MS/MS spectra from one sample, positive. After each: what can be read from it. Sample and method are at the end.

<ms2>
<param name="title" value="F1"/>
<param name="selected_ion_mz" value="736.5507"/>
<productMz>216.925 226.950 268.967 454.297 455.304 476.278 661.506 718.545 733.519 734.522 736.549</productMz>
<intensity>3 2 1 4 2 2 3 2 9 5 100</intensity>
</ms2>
Tentative composition C44H75NNaO6+. RT 612 s.

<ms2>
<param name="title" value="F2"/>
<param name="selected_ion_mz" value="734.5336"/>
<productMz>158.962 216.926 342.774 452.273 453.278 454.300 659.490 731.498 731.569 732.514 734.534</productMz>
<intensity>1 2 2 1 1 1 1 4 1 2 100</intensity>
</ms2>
Tentative composition C44H73NNaO6+. A better scan would help confirm this. RT 596 s.

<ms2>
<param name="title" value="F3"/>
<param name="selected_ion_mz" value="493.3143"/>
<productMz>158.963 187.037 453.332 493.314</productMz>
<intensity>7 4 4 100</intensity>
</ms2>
Composition C26H46NaO7+; not identified further. This ion alone may not settle the call. RT 706 s.

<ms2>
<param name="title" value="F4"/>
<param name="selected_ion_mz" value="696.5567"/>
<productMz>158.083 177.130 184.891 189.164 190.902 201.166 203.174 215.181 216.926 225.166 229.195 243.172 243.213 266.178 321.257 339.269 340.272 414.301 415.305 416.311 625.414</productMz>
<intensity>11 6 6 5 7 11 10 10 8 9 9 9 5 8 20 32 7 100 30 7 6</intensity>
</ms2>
[M+H]+ of C44H73NO5; a weak lead is CCCCCC=CCC=CCCCCCCCC(=O)OC1CCC2(C)C(CCC3C2CCC2(C)C(C(C)CCC(=O)NCC(=O)O)CCC32)C1 or something close to it. A better scan would help confirm this. (p = 0.51). RT 599 s.
Candidates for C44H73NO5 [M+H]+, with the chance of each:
  CCCCCC=CCC=CCCCCCCCC(=O)OC1CCC2(C)C(CCC3C2CCC2(C)C(C(C)CCC(=O)NCC(=O)O)CCC32)C1 0.32
  CCCCCC=CCC=CCCCCCCCC(=O)OC1CC2C(CCC3CCCCC32C)C2CCC(C(C)CCC(=O)NCC(=O)O)C12C (in silico) 0.03
  not listed 0.65
Peak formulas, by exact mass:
  414.301 C26H40NO3+
  339.269 C24H35O+
  266.178 C15H24NO3+
  243.213 C18H27+
  225.166 C17H21+
  215.181 C16H23+
  201.166 C15H21+

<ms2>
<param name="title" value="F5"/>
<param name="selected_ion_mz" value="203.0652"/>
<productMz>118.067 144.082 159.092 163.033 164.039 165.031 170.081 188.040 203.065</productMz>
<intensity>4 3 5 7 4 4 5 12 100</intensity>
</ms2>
Likely formula C11H10N2S ([M+H]+, ion C11H11N2S+). Class: Benzimidazoles. (p = 0.80). RT 723 s.
Candidates, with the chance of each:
  1,6-dimethyl-[1,3]thiazolo[3,2-a]benzimidazole, Cc1ccc2c(c1)nc1scc(C)n12 as [M+H]+ 0.27
  1,4-dimethyl-[1,3]thiazolo[3,2-a]benzimidazol-4-ium, Cc1csc2n1c1ccccc1[n+]2C as [M]+ 0.15
  Cc1ccc2nc3scc(C)n3c2c1 as [M+H]+ (in silico) 0.10
  not listed 0.48
Peak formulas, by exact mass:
  203.065 C11H11N2S+ precursor
  188.040 C10H8N2S+•
  163.033 C8H7N2S+ (loss of C3H4)
  159.092 C10H11N2+ (loss of CS)
  144.082 C10H10N+ (loss of CHNS)
  118.067 C8H8N+ (loss of C3H3NS)

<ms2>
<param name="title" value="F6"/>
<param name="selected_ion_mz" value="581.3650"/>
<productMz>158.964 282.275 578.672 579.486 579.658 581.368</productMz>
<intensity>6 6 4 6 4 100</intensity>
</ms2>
Tentative composition C30H54NaO9+. This ion alone may not settle the call. RT 689 s.

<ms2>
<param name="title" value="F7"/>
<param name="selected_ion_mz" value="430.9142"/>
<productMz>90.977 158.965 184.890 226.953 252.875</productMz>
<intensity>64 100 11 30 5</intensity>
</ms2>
Reads as salt cluster ion (C6H6O12Na7+). (p = 0.84). RT 729 s.

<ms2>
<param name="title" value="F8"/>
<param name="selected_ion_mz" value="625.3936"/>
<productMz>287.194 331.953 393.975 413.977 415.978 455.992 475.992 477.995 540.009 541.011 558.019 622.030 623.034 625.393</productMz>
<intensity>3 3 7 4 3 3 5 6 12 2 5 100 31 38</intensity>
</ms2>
Composition C32H58NaO10+; not identified further. This ion alone may not settle the call. Much of the strong signal is not assigned to this ion. RT 705 s.

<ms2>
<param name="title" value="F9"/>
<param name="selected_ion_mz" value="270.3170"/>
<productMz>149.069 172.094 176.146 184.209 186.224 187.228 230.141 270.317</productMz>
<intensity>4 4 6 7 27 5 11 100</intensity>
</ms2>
Composition C18H40N+; not identified further. A better scan would help confirm this. RT 727 s.

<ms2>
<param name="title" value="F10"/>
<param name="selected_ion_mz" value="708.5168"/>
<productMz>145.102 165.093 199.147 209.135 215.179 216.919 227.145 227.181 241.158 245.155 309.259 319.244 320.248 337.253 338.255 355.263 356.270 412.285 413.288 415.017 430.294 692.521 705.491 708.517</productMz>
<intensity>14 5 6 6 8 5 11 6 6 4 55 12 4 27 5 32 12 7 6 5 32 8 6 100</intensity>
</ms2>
Likely formula C42H71NO6 ([M+Na]+, ion C42H71NNaO6+). Class: Steroids and steroid derivatives. This ion alone may not settle the call. (p = 0.88). RT 596 s.
Peak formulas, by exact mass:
  708.517 C42H71NNaO6+ precursor
  430.294 C24H41NNaO4+
  413.288 C21H42NaO6+
  356.270 C22H37NaO2+•
  319.244 C24H31+
  245.155 C16H21O2+
  241.158 C15H22NaO+
  227.181 C17H23+
  227.145 C16H19O+
  209.135 C16H17+
  165.093 C10H13O2+
  145.102 C11H13+

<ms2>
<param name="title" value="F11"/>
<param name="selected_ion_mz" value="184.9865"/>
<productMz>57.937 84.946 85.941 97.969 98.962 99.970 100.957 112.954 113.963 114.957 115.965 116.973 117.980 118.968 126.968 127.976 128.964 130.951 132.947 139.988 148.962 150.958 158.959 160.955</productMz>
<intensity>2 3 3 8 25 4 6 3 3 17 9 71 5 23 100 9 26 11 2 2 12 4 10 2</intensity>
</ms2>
Reads as inorganic or metal-containing ion. (p = 0.80). RT 733 s.

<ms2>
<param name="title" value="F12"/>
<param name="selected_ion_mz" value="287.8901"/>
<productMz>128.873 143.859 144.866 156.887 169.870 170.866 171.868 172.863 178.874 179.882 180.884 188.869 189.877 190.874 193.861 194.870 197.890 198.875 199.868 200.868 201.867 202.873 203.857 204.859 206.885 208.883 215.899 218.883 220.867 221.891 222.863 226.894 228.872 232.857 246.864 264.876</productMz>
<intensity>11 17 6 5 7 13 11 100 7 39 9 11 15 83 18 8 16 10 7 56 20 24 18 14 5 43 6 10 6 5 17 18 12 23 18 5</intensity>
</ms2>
Reads as inorganic or metal-containing ion. (p = 0.80). RT 744 s.

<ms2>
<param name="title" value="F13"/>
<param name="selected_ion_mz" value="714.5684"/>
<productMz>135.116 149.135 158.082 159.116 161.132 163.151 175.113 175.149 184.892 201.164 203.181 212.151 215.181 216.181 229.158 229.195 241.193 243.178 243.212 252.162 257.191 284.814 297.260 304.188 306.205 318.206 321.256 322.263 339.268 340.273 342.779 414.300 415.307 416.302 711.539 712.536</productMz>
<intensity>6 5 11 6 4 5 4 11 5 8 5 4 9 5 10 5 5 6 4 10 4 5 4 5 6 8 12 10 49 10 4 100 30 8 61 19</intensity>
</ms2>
Likely formula C44H75NO6 ([M+H]+, ion C44H76NO6+). Class: Steroids and steroid derivatives. A better scan would help confirm this. (p = 0.86). RT 612 s.
Candidates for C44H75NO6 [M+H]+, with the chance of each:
  CCCCCCCCC=CCCCCCCCC(=O)OC1CCC2(C)C(CCC3C2CC(O)C2(C)C(C(C)CCC(=O)NCC(=O)O)CCC32)C1 (in silico) 0.12
  not listed 0.88
Peak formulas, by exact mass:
  415.307 C23H43O6+
  297.260 C22H33+
  252.162 C14H22NO3+
  243.212 C18H27+
  215.181 C16H23+
  203.181 C15H23+
  201.164 C15H21+
  175.149 C13H19+
  175.113 C12H15O+
  158.082 C7H12NO3+

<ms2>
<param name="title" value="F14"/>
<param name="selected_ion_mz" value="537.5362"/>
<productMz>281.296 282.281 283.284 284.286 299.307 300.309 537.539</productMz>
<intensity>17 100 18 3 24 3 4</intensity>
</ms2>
[M+H]+ of C34H68N2O2; a weak lead is N-[2-(hexadecanoylamino)ethyl]hexadecanamide, CCCCCCCCCCCCCCCC(=O)NCCNC(=O)CCCCCCCCCCCCCCC or something close to it. (p = 0.68). RT 678 s.
Candidates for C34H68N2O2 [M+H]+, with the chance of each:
  N-[2-(hexadecanoylamino)ethyl]hexadecanamide, CCCCCCCCCCCCCCCC(=O)NCCNC(=O)CCCCCCCCCCCCCCC 0.68
  not listed 0.32
Peak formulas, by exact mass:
  537.539 C34H69N2O2+ precursor
  299.307 C18H39N2O+
  282.281 C18H36NO+
  281.296 C18H37N2+

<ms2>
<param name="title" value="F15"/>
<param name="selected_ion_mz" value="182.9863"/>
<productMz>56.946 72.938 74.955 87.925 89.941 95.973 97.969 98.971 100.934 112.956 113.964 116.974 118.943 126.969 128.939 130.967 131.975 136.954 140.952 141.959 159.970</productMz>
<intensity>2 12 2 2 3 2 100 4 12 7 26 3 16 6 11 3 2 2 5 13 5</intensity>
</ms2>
Reads as inorganic or metal-containing ion. (p = 0.80). RT 745 s.

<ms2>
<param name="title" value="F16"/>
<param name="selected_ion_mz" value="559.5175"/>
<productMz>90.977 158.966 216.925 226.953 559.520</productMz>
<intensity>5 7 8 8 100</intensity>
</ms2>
Reads as inorganic or metal-containing ion. (p = 0.80). RT 644 s.

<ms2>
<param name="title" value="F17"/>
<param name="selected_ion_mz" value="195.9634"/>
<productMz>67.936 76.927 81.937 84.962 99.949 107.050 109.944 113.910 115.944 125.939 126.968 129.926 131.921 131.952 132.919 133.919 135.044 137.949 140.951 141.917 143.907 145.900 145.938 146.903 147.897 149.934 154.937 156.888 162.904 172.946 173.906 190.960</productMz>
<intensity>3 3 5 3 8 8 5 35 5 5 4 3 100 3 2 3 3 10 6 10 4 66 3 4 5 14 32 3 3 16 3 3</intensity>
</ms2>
Reads as inorganic or metal-containing ion. (p = 0.80). RT 740 s.

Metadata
Organism: Homo sapiens
Instrument: maXis
Preparation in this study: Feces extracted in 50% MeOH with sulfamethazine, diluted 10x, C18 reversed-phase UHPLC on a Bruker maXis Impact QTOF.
Run details: clinical group: HIV infection with opioid and methamphetamine addiction; treatment: with buffer; method: C18 RP-UHPLC, Bruker maXis Impact; extract: 50% methanol; material: feces
Title: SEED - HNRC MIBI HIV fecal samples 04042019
